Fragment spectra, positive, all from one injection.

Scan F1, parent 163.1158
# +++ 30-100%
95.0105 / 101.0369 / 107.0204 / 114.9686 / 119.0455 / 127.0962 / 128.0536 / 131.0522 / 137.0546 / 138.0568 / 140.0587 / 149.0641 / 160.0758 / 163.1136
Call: Neutral losses: 2 H2O to 127.0962. It comes off at 342 s.

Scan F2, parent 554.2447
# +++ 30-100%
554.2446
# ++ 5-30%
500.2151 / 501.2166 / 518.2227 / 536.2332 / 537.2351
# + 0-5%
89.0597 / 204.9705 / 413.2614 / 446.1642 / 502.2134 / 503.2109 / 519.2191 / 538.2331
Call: Neutral losses: 3 H2O to 500.2151. Fragments with one fitting formula: 89.0597 C4H9O2+. It comes off at 345 s.

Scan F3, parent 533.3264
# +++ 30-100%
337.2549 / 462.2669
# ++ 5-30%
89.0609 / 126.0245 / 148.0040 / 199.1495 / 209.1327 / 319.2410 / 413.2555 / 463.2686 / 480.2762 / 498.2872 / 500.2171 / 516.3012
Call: Tentatively Taurocholic acid, CC(CCC(=O)NCCS(=O)(=O)O)C1CCC2C3C(O)CC4CC(O)CCC4(C)C3CC(O)C12C or a related isomer (C26H45NO7S, [M+NH4]+). Class: Steroids and steroid derivatives. It comes off at 345 s.
Fragment ions: m/z 516.3012 C26H46NO7S+ loss of NH3 | m/z 413.2555 C22H37O7+ | m/z 319.2410 C19H31N2O2+ | m/z 209.1327 C8H21N2O2S+ | m/z 199.1495 C15H19+ | m/z 126.0245 C5H6N2S+•

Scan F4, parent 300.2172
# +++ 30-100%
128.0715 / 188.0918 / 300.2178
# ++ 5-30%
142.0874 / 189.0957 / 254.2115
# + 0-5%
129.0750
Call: C16H30NO4+; most likely C16H29NO4 as [M+H]+. No structure assigned. This scan alone may not settle the call. It comes off at 347 s.
Fragment ions: m/z 300.2178 C16H30NO4+ precursor | m/z 142.0874 C7H12NO2+ | m/z 128.0715 C6H10NO2+

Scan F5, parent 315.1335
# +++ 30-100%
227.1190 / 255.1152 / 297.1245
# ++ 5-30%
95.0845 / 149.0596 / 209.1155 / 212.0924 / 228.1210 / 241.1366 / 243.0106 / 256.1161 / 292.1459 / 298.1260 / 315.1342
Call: C17H19N2O4+; most likely C17H18N2O4 as [M+H]+. No structure assigned. It comes off at 354 s.
Fragment ions: m/z 315.1342 C17H19N2O4+ precursor | m/z 297.1245 C17H17N2O3+ loss of H2O | m/z 255.1152 C15H15N2O2+ loss of C2H4O2 | m/z 227.1190 C14H15N2O+ loss of C3H4O3 | m/z 212.0924 C10H14NO4+

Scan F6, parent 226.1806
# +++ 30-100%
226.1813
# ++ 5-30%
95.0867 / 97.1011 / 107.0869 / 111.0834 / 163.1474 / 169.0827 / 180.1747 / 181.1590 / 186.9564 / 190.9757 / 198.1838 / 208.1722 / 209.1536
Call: Composition C13H24NO2+; not identified further. It comes off at 354 s.

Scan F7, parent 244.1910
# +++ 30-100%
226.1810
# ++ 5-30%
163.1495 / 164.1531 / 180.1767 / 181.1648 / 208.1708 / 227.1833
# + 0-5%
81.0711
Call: Tentatively N-Undecanoylglycine, CCCCCCCCCCC(=O)NCC(=O)O or a related isomer (C13H25NO3, [M+H]+). This scan alone may not settle the call. It comes off at 355 s.
Structure candidates for C13H25NO3 [M+H]+, most likely first: N-Undecanoylglycine, CCCCCCCCCCC(=O)NCC(=O)O 0.39 | something else 0.61
Fragment ions: m/z 226.1810 C13H24NO2+ loss of H2O | m/z 208.1708 C13H22NO+ loss of 2 H2O | m/z 180.1767 C12H22N+ loss of CH2O2 + H2O | m/z 163.1495 C12H19+ loss of CH7NO3 | m/z 81.0711 C6H9+

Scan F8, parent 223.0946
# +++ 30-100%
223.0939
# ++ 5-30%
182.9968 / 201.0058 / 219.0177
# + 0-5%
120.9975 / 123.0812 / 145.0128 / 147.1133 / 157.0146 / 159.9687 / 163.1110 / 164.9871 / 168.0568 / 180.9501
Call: Fragments with one fitting formula: 147.1133 C6H15N2O2+, 123.0812 C8H11O+. It comes off at 355 s.

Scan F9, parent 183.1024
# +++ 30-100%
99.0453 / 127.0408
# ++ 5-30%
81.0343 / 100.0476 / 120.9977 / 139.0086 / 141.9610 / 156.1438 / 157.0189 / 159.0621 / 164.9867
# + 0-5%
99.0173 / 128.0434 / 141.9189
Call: Ion formula probably C10H15O3+. Possibly formed in the source. It comes off at 357 s.

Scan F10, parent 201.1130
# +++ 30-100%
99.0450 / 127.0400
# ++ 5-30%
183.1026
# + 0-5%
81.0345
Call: Ion formula probably C10H17O4+. This ion alone may not settle the call. It comes off at 357 s.
Fragment ions: m/z 183.1026 C10H15O3+ loss of H2O | m/z 127.0400 C6H7O3+ loss of C4H10O | m/z 99.0450 C5H7O2+ | m/z 81.0345 C5H5O+

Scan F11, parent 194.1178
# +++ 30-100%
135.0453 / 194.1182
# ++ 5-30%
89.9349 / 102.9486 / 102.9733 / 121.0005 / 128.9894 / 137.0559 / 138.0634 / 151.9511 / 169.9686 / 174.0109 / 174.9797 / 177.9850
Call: Ion formula probably C11H16NO2+. Much of the strong signal is not assigned to this ion. It comes off at 359 s.

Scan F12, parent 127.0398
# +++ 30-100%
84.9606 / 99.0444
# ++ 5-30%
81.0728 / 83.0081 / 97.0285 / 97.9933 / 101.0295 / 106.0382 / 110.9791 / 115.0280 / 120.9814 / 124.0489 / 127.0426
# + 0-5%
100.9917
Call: Ion formula probably C6H7O3+. Much of the strong signal is not assigned to this ion. It comes off at 359 s.

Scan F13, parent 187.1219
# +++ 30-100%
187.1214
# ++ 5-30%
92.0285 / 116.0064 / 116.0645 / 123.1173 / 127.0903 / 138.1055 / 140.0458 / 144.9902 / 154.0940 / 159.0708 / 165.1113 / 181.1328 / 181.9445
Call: Fragments with one fitting formula: 123.1173 C9H15+. It comes off at 363 s.

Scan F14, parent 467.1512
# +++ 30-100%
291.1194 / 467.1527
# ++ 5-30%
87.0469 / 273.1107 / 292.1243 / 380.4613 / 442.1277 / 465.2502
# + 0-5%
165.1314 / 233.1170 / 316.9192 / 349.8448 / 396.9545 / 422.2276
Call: Ion formula probably C20H28NaO11+. This scan alone may not settle the call. It comes off at 367 s.

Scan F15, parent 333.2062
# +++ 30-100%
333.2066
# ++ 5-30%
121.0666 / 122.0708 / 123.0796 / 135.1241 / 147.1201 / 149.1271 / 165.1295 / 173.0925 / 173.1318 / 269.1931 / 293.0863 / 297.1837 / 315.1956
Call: Ion formula probably C20H29O4+. Much of the strong signal is not assigned to this ion. It comes off at 367 s.

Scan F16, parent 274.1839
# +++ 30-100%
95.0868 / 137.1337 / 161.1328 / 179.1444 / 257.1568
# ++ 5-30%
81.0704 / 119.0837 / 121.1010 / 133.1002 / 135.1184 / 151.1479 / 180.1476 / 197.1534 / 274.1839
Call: Ion formula probably C14H28NO2S+. It comes off at 369 s.
Fragment ions: m/z 274.1839 C14H28NO2S+ precursor | m/z 179.1444 C12H19O+ loss of C2H9NOS | m/z 161.1328 C12H17+ | m/z 137.1337 C10H17+ | m/z 135.1184 C10H15+ | m/z 121.1010 C9H13+ | m/z 95.0868 C7H11+ | m/z 81.0704 C6H9+

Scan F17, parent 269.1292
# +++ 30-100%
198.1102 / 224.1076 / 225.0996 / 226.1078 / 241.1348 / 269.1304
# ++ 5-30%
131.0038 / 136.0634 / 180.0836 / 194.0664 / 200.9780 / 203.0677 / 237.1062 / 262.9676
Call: Ion formula probably C16H17N2O2+. This scan alone may not settle the call. Much of the strong signal is not assigned to this ion. It comes off at 373 s.

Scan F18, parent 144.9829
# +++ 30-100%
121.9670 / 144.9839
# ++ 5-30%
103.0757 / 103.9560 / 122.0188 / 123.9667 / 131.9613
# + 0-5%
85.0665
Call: Reads as iron adduct ion (FeC3H7NO2+). This scan alone may not settle the call. It comes off at 374 s.

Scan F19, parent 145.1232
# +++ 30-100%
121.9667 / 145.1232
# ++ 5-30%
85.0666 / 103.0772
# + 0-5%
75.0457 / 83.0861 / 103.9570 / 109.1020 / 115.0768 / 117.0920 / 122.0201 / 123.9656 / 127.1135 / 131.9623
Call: C8H17O2+; most likely C8H16O2 as [M+H]+. No structure assigned. It comes off at 375 s.

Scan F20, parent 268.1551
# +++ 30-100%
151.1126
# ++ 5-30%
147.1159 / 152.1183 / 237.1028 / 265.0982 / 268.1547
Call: Ion formula probably C14H22NO4+. This scan alone may not settle the call. It comes off at 376 s.
Fragment ions: m/z 268.1547 C14H22NO4+ precursor | m/z 151.1126 C10H15O+

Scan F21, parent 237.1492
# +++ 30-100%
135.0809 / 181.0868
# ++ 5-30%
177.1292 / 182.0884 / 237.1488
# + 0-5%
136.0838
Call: Composition C14H21O3+; not identified further. This scan alone may not settle the call. It comes off at 380 s.
Fragment ions: m/z 237.1488 C14H21O3+ precursor | m/z 181.0868 C10H13O3+ loss of C4H8 | m/z 177.1292 C12H17O+ loss of C2H4O2 | m/z 135.0809 C9H11O+

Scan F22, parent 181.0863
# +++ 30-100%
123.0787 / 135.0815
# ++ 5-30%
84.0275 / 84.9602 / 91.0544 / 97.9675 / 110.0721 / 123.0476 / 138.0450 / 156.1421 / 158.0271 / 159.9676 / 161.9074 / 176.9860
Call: C10H13O3+; most likely C10H12O3 as [M+H]+. No structure assigned. It comes off at 380 s.

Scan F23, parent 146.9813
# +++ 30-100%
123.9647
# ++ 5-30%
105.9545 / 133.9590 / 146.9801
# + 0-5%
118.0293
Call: Reads as inorganic or metal-containing ion. It comes off at 382 s.

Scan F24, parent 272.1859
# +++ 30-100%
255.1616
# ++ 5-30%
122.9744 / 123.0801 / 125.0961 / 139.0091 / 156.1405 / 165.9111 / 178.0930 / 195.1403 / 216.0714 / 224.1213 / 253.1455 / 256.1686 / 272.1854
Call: Ion formula probably C14H26NO4+. Much of the strong signal is not assigned to this ion. It comes off at 384 s.

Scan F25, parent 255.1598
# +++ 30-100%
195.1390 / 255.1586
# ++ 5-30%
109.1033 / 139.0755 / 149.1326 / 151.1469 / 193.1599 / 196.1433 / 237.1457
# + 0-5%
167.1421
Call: Composition C14H23O4+; not identified further. This scan alone may not settle the call. It comes off at 385 s.
Fragment ions: m/z 255.1586 C14H23O4+ precursor | m/z 195.1390 C12H19O2+ loss of C2H4O2 | m/z 193.1599 C13H21O+ loss of CH2O3 | m/z 149.1326 C11H17+ | m/z 139.0755 C8H11O2+

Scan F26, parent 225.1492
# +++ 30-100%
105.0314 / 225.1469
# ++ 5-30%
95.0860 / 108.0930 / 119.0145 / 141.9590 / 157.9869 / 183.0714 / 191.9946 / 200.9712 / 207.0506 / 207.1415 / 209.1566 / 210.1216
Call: Fragments with one fitting formula: 95.0860 C7H11+. It comes off at 385 s.

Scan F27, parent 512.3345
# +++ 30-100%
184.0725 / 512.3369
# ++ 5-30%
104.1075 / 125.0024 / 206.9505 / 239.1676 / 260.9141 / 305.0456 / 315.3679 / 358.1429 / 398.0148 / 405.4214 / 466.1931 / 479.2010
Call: Ion formula probably C24H51NO8P+. It comes off at 393 s.

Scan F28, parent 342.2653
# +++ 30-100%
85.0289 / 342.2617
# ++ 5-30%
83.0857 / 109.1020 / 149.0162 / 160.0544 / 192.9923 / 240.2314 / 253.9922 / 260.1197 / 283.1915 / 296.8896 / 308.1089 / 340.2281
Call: Tentative formulas, best first: C19H36NO4+ (score 0.17, explains 34%). Fragments with one fitting formula: 109.1020 C8H13+, 85.0289 C4H5O2+, 83.0857 C6H11+. It comes off at 403 s.

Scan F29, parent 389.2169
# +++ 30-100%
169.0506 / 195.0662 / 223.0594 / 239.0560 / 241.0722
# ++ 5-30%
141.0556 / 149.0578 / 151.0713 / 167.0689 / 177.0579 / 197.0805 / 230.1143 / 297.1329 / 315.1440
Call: Ion formula probably C19H33O8+. This scan alone may not settle the call. Much of the strong signal is not assigned to this ion. It comes off at 412 s.

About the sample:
Source: Mus musculus
Instrument: maXis 4G
Preparation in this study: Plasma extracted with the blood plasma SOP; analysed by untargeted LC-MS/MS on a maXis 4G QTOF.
Sample: group: germ-free mouse
Project: Nobel twin study blood plasma
